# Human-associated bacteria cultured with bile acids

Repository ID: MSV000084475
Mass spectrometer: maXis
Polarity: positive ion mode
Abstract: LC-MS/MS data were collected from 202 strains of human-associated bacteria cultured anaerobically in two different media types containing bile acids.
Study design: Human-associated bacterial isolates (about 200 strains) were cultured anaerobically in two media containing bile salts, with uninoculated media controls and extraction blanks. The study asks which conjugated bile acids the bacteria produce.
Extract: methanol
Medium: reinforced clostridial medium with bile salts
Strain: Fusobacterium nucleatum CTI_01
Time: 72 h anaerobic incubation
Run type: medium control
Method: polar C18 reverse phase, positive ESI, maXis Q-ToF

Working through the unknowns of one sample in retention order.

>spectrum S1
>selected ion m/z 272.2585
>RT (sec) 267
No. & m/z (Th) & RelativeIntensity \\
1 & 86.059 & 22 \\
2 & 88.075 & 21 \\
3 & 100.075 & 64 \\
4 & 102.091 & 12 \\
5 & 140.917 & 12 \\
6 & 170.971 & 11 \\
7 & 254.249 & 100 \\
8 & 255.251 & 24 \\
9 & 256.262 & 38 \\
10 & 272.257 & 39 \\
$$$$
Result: Composition C16H34NO2+; not identified further.

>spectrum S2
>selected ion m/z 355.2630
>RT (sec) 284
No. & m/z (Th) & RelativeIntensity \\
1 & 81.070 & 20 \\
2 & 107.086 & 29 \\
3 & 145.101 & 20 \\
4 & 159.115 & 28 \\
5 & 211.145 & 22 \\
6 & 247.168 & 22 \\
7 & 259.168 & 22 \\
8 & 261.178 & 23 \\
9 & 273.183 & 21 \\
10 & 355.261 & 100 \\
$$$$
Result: Composition C24H35O2+; not identified further.

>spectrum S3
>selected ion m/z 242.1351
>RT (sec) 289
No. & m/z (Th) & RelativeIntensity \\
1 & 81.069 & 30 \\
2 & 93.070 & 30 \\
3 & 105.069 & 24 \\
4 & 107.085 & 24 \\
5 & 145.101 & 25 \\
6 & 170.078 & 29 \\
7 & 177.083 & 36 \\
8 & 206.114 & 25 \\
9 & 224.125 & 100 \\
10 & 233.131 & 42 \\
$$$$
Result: Neutral losses: H2O to 224.125, 2 H2O to 206.114.

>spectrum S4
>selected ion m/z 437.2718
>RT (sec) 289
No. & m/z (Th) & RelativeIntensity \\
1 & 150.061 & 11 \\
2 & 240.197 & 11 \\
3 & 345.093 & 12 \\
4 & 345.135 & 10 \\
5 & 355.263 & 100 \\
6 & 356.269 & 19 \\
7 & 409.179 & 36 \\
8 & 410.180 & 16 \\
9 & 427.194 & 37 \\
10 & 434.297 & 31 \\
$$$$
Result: Ion formula probably C25H41O4S+. This scan alone may not settle the call. Much of the strong signal is not assigned to this ion.

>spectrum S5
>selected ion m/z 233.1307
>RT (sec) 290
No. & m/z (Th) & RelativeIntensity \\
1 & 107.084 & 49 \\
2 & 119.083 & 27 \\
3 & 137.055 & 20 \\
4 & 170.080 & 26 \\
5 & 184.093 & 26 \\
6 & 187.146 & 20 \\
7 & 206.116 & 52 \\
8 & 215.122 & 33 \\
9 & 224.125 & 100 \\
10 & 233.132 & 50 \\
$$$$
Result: Unassigned.

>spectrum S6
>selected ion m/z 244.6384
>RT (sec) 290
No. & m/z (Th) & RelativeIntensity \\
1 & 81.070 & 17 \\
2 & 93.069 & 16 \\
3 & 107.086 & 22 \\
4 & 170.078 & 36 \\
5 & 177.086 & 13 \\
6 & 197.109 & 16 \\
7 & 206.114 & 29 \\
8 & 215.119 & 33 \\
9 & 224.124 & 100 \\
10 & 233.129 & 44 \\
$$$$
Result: Unassigned.

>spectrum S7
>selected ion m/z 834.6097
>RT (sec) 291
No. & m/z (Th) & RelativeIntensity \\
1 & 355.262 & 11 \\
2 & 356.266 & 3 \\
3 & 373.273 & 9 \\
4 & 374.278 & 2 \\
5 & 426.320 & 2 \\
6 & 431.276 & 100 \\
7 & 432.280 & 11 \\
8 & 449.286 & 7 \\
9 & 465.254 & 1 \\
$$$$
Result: Ion formula probably C48H84NO10+.

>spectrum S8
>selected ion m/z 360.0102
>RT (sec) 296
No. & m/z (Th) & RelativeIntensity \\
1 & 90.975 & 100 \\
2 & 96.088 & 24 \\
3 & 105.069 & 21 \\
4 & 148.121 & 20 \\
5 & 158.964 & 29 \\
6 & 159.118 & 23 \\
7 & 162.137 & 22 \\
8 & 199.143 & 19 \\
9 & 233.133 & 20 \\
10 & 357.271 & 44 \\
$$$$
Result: Not annotated.
